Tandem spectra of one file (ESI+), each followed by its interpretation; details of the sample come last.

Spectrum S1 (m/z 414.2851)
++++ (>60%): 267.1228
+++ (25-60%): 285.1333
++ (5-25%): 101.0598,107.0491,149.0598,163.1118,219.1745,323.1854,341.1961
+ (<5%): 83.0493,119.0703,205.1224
The ion is C22H40NO6+. Much of the strong signal is not assigned to this ion. Retention 9.4 min.

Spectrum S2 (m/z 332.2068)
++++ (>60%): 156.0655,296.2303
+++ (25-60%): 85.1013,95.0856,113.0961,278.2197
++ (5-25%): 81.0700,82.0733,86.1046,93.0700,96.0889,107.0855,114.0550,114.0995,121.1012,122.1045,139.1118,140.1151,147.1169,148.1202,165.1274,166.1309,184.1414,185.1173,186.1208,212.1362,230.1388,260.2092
Ion C16H30NO6+, likely [M+H]+ of C16H29NO6; structure open. Retention 9.2 min.
Peaks:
m/z 230.1388 C11H20NO4+
m/z 185.1173 C10H17O3+
m/z 165.1274 C11H17O+
m/z 156.0655 C7H10NO3+
m/z 147.1169 C11H15+
m/z 139.1118 C9H15O+
m/z 121.1012 C9H13+
m/z 114.0550 C5H8NO2+
m/z 113.0961 C7H13O+
m/z 107.0855 C8H11+
m/z 95.0856 C7H11+
m/z 93.0700 C7H9+
m/z 85.1013 C6H13+
m/z 81.0700 C6H9+

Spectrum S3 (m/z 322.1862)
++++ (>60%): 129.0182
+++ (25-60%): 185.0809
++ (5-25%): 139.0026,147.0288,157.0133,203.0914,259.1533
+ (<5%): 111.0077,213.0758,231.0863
[M+NH4]+ of C14H24O7; a weak lead is 1,3-Dibutyl citrate, CCCCOC(=O)CC(O)(CC(=O)OCCCC)C(=O)O or something close to it. Likely class: Carboxylic acids and derivatives. Retention 8.7 min.
Chance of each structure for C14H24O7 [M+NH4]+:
1,3-Dibutyl citrate, CCCCOC(=O)CC(O)(CC(=O)OCCCC)C(=O)O (0.28)
5-butoxy-3-butoxycarbonyl-3-hydroxy-5-oxopentanoic acid, CCCCOC(=O)CC(O)(CC(=O)O)C(=O)OCCCC (0.09)
other (0.63)
Peaks:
m/z 259.1533 C13H23O5+
m/z 203.0914 C9H15O5+
m/z 157.0133 C6H5O5+
m/z 147.0288 C5H7O5+
m/z 129.0182 C5H5O4+
m/z 111.0077 C5H3O3+

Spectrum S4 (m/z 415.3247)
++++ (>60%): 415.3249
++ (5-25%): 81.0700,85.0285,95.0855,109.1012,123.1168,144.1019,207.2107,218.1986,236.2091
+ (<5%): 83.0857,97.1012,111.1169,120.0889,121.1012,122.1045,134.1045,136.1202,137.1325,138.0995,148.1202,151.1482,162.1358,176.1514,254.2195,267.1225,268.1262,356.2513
Losses from the precursor: C3H9N to 356.2513. By mass alone: 151.1482 C11H19+, 144.1019 C7H14NO2+, 137.1325 C10H17+, 123.1168 C9H15+, 121.1012 C9H13+, 111.1169 C8H15+, 109.1012 C8H13+, 97.1012 C7H13+, 95.0855 C7H11+, 85.0285 C4H5O2+, 83.0857 C6H11+, 81.0700 C6H9+. Retention 9.5 min.

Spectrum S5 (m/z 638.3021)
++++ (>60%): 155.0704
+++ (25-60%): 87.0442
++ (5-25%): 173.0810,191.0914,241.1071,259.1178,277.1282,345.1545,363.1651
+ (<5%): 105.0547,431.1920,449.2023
Likely CC(O)CC(=O)OC(C)CC(=O)OC(C)CC(=O)OC(C)CC(=O)OC(C)CC(=O)OC(C)CC(=O)OC(C)CC(=O)O (C28H44O15, [M+NH4]+). Likely class: Carboxylic acids and derivatives. Retention 8.9 min.
Chance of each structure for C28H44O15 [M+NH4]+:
CC(O)CC(=O)OC(C)CC(=O)OC(C)CC(=O)OC(C)CC(=O)OC(C)CC(=O)OC(C)CC(=O)OC(C)CC(=O)O (0.75)
other (0.25)
Peaks:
m/z 363.1651 C16H27O9+
m/z 345.1545 C16H25O8+
m/z 277.1282 C12H21O7+
m/z 259.1178 C12H19O6+
m/z 241.1071 C12H17O5+
m/z 191.0914 C8H15O5+
m/z 173.0810 C8H13O4+
m/z 155.0704 C8H11O3+
m/z 105.0547 C4H9O3+
m/z 87.0442 C4H7O2+

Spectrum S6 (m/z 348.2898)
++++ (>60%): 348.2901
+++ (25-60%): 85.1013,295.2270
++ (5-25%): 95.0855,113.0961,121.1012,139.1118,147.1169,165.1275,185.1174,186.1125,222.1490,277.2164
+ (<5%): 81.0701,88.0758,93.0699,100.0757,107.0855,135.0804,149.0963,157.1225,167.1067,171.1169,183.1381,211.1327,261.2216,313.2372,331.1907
The ion is C22H38NO2+. A better scan would help confirm this. Retention 9.2 min.
Peaks:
m/z 348.2901 C22H38NO2+ (precursor)
m/z 277.2164 C18H29O2+
m/z 261.2216 C18H29O+
m/z 222.1490 C13H20NO2+
m/z 183.1381 C11H19O2+
m/z 171.1169 C13H15+
m/z 167.1067 C10H15O2+
m/z 165.1275 C11H17O+
m/z 157.1225 C9H17O2+
m/z 149.0963 C10H13O+
m/z 147.1169 C11H15+
m/z 139.1118 C9H15O+
m/z 135.0804 C9H11O+
m/z 121.1012 C9H13+
m/z 113.0961 C7H13O+
m/z 107.0855 C8H11+
m/z 100.0757 C5H10NO+
m/z 95.0855 C7H11+
m/z 93.0699 C7H9+
m/z 88.0758 C4H10NO+
m/z 85.1013 C6H13+
m/z 81.0701 C6H9+

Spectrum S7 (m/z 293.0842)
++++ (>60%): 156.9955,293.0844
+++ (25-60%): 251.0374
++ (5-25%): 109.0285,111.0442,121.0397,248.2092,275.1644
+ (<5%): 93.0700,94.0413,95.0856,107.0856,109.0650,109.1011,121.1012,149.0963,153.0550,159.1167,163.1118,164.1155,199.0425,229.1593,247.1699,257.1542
Tentatively 4-((4-Isopropoxyphenyl)sulfonyl)phenol, CC(C)Oc1ccc(S(=O)(=O)c2ccc(O)cc2)cc1 (C15H16O4S, [M+H]+). Likely class: Benzene and substituted derivatives. Retention 9.0 min.
Chance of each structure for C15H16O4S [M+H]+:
4-((4-Isopropoxyphenyl)sulfonyl)phenol, CC(C)Oc1ccc(S(=O)(=O)c2ccc(O)cc2)cc1 (0.53)
other (0.47)
Peaks:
m/z 293.0844 C15H17O4S+ (precursor)
m/z 251.0374 C12H11O4S+
m/z 156.9955 C6H5O3S+
m/z 111.0442 C6H7O2+
m/z 109.0285 C6H5O2+

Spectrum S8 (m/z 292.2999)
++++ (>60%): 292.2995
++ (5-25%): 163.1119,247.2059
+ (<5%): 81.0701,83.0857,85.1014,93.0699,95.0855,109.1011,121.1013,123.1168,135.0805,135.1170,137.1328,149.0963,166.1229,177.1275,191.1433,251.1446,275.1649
By mass alone: 137.1328 C10H17+, 135.1170 C10H15+, 123.1168 C9H15+, 109.1011 C8H13+, 95.0855 C7H11+, 85.1014 C6H13+, 83.0857 C6H11+, 81.0701 C6H9+. Retention 9.1 min.

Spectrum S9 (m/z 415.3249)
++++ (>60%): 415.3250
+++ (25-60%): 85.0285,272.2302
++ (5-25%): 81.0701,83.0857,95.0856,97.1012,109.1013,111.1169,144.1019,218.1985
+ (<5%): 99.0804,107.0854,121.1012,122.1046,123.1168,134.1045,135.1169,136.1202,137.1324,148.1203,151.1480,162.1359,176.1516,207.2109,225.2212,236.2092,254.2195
By mass alone: 144.1019 C7H14NO2+, 123.1168 C9H15+, 111.1169 C8H15+, 109.1013 C8H13+, 97.1012 C7H13+, 95.0856 C7H11+, 85.0285 C4H5O2+, 83.0857 C6H11+, 81.0701 C6H9+. Retention 8.8 min.

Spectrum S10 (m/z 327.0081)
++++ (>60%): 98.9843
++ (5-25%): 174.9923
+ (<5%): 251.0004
Tentative composition C9H19Cl3O4P+. Retention 9.4 min.
Chance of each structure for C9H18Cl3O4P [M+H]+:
Tris(2-chloropropyl) phosphate, CC(Cl)COP(=O)(OCC(C)Cl)OCC(C)Cl (0.39)
Tris(1-chloro-2-propyl)phosphate, CC(CCl)OP(=O)(OC(C)CCl)OC(C)CCl (0.17)
bis(1-chloropropan-2-yl) 2-chloropropyl phosphate, CC(Cl)COP(=O)(OC(C)CCl)OC(C)CCl (0.06)
1-chloropropan-2-yl bis(2-chloropropyl) phosphate, CC(Cl)COP(=O)(OCC(C)Cl)OC(C)CCl (0.04)
Tris(3-chloropropyl) phosphate, O=P(OCCCCl)(OCCCCl)OCCCCl (0.04)
other (0.30)

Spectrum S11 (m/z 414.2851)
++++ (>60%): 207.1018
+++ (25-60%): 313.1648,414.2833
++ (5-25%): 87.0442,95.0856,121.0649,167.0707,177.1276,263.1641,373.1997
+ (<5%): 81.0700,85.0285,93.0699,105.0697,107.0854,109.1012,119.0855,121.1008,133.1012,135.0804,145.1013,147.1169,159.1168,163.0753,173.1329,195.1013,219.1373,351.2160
Ion C22H40NO6+, likely [M+NH4]+ of C22H36O6; structure open. Retention 8.9 min.
Peaks:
m/z 414.2833 C22H40NO6+ (precursor)
m/z 313.1648 C16H25O6+
m/z 207.1018 C12H15O3+
m/z 177.1276 C12H17O+
m/z 167.0707 C9H11O3+
m/z 163.0753 C10H11O2+
m/z 121.0649 C8H9O+
m/z 109.1012 C8H13+
m/z 95.0856 C7H11+
m/z 87.0442 C4H7O2+

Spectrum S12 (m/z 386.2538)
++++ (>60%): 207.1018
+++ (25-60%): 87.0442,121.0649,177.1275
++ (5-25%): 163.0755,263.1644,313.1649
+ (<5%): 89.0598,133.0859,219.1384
Likely Cc1cc(CCC(=O)OCCOCCOCCO)cc(C(C)(C)C)c1O (C20H32O6, [M+NH4]+). Likely class: Benzene and substituted derivatives. Retention 9.0 min.
Chance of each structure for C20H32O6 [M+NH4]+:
Cc1cc(CCC(=O)OCCOCCOCCO)cc(C(C)(C)C)c1O (0.80)
other (0.20)
Peaks:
m/z 313.1649 C16H25O6+ from *c1cc(CCC(=O)OCCOCCOCCO)cc(C)c1O
m/z 207.1018 C12H15O3+
m/z 177.1275 C12H17O+ from *Cc1cc(C)c(O)c(C(C)(C)C)c1
m/z 163.0755 C10H11O2+
m/z 121.0649 C8H9O+
m/z 87.0442 C4H7O2+

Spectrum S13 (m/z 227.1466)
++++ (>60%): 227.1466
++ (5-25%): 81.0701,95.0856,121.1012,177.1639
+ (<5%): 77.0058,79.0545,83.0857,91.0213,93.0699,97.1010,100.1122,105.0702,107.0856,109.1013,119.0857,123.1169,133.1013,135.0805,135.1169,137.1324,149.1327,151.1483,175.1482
Ion C13H23OS+, likely [M+H]+ of C13H22OS; structure open. Retention 8.8 min.
Peaks:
m/z 227.1466 C13H23OS+ (precursor)
m/z 177.1639 C13H21+
m/z 175.1482 C13H19+
m/z 151.1483 C11H19+
m/z 149.1327 C11H17+
m/z 137.1324 C10H17+
m/z 135.1169 C10H15+
m/z 135.0805 C9H11O+
m/z 133.1013 C10H13+
m/z 123.1169 C9H15+
m/z 121.1012 C9H13+
m/z 119.0857 C9H11+
m/z 109.1013 C8H13+
m/z 107.0856 C8H11+
m/z 105.0702 C8H9+
m/z 97.1010 C7H13+
m/z 95.0856 C7H11+
m/z 93.0699 C7H9+
m/z 91.0213 C3H7OS+
m/z 83.0857 C6H11+
m/z 81.0701 C6H9+
m/z 79.0545 C6H7+
m/z 77.0058 C2H5OS+

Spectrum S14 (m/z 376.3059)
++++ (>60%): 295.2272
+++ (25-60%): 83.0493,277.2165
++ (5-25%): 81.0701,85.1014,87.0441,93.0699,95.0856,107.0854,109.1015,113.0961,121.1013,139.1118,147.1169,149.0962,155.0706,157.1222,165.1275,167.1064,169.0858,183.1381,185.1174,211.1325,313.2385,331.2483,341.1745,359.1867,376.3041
Ion C20H42NO5+, likely [M+NH4]+ of C20H38O5; structure open. Retention 9.2 min.
Peaks:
m/z 376.3041 C20H42NO5+ (precursor)
m/z 331.2483 C18H35O5+
m/z 313.2385 C18H33O4+
m/z 295.2272 C18H31O3+
m/z 277.2165 C18H29O2+
m/z 185.1174 C10H17O3+
m/z 183.1381 C11H19O2+
m/z 169.0858 C9H13O3+
m/z 167.1064 C10H15O2+
m/z 165.1275 C11H17O+
m/z 157.1222 C9H17O2+
m/z 155.0706 C8H11O3+
m/z 149.0962 C10H13O+
m/z 147.1169 C11H15+
m/z 139.1118 C9H15O+
m/z 121.1013 C9H13+
m/z 113.0961 C7H13O+
m/z 109.1015 C8H13+
m/z 107.0854 C8H11+
m/z 95.0856 C7H11+
m/z 93.0699 C7H9+
m/z 87.0441 C4H7O2+
m/z 85.1014 C6H13+
m/z 83.0493 C5H7O+
m/z 81.0701 C6H9+

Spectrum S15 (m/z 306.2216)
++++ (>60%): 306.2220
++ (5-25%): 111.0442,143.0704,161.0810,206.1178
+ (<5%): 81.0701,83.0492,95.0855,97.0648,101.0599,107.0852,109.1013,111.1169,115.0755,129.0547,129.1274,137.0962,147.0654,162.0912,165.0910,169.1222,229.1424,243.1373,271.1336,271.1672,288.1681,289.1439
By mass alone: 129.1274 C8H17O+, 115.0755 C6H11O2+, 111.1169 C8H15+, 109.1013 C8H13+, 101.0599 C5H9O2+, 83.0492 C5H7O+. Retention 8.9 min.

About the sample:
Source given for the study: environmental samples
Acquired on: Q Exactive
Study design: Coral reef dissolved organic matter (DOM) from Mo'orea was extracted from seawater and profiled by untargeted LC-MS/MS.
Material: seawater DOM (PPL extract)
Setting: coral reef, Mo'orea
Method: Q Exactive LC-MS/MS, PPL extract
Study: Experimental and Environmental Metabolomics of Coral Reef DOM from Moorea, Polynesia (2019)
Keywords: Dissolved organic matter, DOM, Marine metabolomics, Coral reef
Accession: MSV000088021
